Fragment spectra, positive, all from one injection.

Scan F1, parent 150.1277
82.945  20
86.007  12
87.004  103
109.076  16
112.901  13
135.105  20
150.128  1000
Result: Tentative composition C10H16N+. This scan alone may not settle the call. Observed at 9.0 min.

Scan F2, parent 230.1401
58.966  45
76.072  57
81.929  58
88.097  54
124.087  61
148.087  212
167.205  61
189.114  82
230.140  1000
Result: Ion formula C12H16N5+; adduct and structure open. This scan alone may not settle the call. Confidence 0.97. Observed at 8.9 min.
Fragment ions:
124.087: C6H10N3+ (C6H6N2 lost)
148.087: C8H10N3+ (C4H6N2 lost)
189.114: C10H13N4+ (C2H3N lost)
230.140: C12H16N5+ precursor

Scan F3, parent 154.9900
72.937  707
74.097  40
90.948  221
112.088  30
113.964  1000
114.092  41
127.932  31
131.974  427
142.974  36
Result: Reads as inorganic or metal-containing ion. Confidence 0.80. Observed at 9.1 min.

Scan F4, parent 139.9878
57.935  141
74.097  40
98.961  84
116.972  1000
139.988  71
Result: Reads as inorganic or metal-containing ion. Confidence 0.80. Observed at 9.4 min.

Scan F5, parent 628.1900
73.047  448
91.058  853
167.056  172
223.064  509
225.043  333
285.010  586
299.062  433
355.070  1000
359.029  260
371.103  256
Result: Reads as siloxane background ion. Confidence 0.95. Observed at 8.8 min.

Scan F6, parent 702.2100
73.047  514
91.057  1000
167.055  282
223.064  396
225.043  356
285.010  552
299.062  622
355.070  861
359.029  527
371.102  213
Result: Reads as siloxane background ion. Confidence 0.95. Observed at 9.3 min.

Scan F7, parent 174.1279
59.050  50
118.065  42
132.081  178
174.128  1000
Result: Likely formula C12H15N ([M+H]+, ion C12H16N+). Confidence 0.90. Observed at 9.4 min.
Fragment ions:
118.065: C8H8N+ (C4H8 lost)
132.081: C9H10N+ (C3H6 lost)
174.128: C12H16N+ precursor

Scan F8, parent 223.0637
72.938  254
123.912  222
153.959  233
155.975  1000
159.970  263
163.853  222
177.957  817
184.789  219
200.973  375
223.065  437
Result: Reads as inorganic or metal-containing ion. Confidence 0.80. Observed at 8.8 min.

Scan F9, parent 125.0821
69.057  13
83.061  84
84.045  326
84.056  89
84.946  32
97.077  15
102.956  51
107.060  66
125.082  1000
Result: Tentative composition C5H9N4+. Observed at 9.4 min.

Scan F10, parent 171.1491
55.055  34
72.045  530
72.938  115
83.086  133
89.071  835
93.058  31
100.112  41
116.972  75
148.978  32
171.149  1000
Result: [M+H]+ of C9H18N2O; best candidate, uncertain: 3-Cyclohexyl-1,1-dimethylurea, CN(C)C(=O)NC1CCCCC1. Confidence 0.59. Observed at 8.9 min.
Fragment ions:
55.055: C4H7+ (C5H12N2O lost)
72.045: C3H6NO+ (C6H13N lost)
83.086: C6H11+ (C3H8N2O lost)
89.071: C3H9N2O+ (C6H10 lost)
100.112: C6H14N+ (C3H5NO lost)
171.149: C9H19N2O+ precursor
Structure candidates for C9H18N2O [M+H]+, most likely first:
0.59 3-Cyclohexyl-1,1-dimethylurea, CN(C)C(=O)NC1CCCCC1
0.41 other

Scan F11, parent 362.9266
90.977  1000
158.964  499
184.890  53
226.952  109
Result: Reads as inorganic or metal-containing ion. Confidence 0.80. Observed at 9.1 min.

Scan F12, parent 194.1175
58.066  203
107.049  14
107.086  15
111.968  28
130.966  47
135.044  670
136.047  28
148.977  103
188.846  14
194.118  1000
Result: Tentatively (4-carboxyphenyl)methyl-trimethylazanium, C[N+](C)(C)Cc1ccc(C(=O)O)cc1 or a related isomer (C11H16NO2, [M]+). Confidence 0.52. Observed at 9.0 min.
Fragment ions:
58.066: C3H8N+ (C8H8O2 lost)
135.044: C8H7O2+ (C3H9N lost)
194.118: C11H16NO2+ precursor
Structure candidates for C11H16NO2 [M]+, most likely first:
0.34 (4-carboxyphenyl)methyl-trimethylazanium, C[N+](C)(C)Cc1ccc(C(=O)O)cc1
0.06 (3-carboxyphenyl)methyl-trimethylazanium, C[N+](C)(C)Cc1cccc(C(=O)O)c1
0.60 other

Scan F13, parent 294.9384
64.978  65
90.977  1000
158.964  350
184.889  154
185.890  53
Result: Reads as inorganic or metal-containing ion. Confidence 0.80. Observed at 8.8 min.

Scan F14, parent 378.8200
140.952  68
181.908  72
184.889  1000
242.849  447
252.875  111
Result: Reads as inorganic or metal-containing ion. This scan alone may not settle the call. Confidence 0.78. Observed at 9.1 min.

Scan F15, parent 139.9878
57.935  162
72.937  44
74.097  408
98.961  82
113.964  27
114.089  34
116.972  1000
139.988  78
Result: Reads as inorganic or metal-containing ion. This scan alone may not settle the call. Confidence 0.78. Observed at 8.9 min.

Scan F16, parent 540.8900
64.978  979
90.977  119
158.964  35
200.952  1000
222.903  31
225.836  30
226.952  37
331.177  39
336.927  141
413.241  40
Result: Reads as inorganic or metal-containing ion. Confidence 0.80. Observed at 8.7 min.

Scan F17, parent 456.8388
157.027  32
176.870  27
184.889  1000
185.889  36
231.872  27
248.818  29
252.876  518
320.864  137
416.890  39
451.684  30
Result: Reads as inorganic or metal-containing ion. Confidence 0.80. Observed at 8.8 min.

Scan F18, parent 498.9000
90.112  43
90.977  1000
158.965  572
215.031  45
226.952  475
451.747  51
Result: Reads as salt cluster ion (C7H3O10F6Na6+). Confidence 0.96. Observed at 9.2 min.

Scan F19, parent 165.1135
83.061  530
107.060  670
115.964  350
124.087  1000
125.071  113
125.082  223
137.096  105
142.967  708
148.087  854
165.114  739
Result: Tentative composition C8H13N4+. Confidence 0.80. Observed at 8.7 min.
Fragment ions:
83.061: C4H7N2+ (C4H6N2 lost)
107.060: C6H7N2+ (C2H6N2 lost)
124.087: C6H10N3+ (C2H3N lost)
125.082: C5H9N4+ (C3H4 lost)
148.087: C8H10N3+ (NH3 lost)
165.114: C8H13N4+ precursor

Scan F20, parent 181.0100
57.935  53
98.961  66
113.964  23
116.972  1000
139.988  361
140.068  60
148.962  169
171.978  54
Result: Reads as inorganic or metal-containing ion. Confidence 0.80. Observed at 8.9 min.

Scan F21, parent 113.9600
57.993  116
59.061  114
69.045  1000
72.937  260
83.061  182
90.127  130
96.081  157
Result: Reads as inorganic or metal-containing ion. This scan alone may not settle the call. Confidence 0.74. Observed at 9.1 min.

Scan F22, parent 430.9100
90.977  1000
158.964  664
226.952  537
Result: Reads as inorganic or metal-containing ion. Confidence 0.80. Observed at 9.1 min.

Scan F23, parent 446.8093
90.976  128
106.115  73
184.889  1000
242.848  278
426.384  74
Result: Reads as inorganic or metal-containing ion. Confidence 0.80. Observed at 8.7 min.

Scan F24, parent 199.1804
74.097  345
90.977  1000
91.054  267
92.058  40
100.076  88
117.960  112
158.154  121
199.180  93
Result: Tentative composition C11H23N2O+. Some main peaks are unassigned, so the spectrum may be mixed. Observed at 8.9 min.

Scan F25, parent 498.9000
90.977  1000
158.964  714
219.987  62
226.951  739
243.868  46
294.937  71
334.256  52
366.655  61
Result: Reads as salt cluster ion (C7H3O10F6Na6+). Confidence 0.96. Observed at 8.7 min.

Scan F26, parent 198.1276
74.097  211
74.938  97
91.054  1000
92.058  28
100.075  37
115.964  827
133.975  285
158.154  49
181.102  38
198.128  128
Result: Ion formula C14H16N+; adduct and structure open. Observed at 8.7 min.

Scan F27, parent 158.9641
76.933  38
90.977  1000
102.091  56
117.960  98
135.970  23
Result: Reads as inorganic or metal-containing ion. Confidence 0.80. Observed at 8.8 min.

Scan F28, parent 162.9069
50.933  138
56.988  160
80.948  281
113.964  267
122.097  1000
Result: Reads as inorganic or metal-containing ion. This scan alone may not settle the call. Confidence 0.74. Observed at 8.9 min.

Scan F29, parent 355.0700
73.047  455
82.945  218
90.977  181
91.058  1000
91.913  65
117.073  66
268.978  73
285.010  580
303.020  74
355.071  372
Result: Reads as siloxane background ion. Confidence 0.95. Observed at 8.8 min.

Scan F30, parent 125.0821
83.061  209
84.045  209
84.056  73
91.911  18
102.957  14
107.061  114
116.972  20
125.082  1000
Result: Tentative composition C5H9N4+. Observed at 8.9 min.

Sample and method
Sample origin: Rattus norvegicus
Instrument: Q Exactive
Preparation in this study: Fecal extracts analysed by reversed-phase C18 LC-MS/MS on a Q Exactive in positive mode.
Material: feces
Treatment: prebiotic diet
Setting: chronic disruption of rhythms
Title: ONR Primary - Rat - fecal
Accession: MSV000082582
